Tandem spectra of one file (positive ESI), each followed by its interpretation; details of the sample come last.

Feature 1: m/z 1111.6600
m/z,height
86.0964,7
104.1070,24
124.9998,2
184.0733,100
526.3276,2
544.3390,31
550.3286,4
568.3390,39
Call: Ion formula probably C56H100N2NaO14P2+. What was isolated is the M+2 isotope of that ion. Estimated probability 0.83.

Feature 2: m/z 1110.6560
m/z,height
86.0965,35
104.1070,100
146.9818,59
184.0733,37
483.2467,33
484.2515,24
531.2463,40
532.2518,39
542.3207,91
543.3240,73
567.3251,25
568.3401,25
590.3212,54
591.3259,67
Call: Ion formula probably C56H100N2NaO14P2+. What was isolated is the M+1 isotope of that ion.

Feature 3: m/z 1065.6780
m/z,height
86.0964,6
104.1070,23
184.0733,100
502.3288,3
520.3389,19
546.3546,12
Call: Fragments with one fitting formula: 104.1070 C5H14NO+, 86.0964 C5H12N+. Possible markers: 104.1070 (choline). No formula scored well. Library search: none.
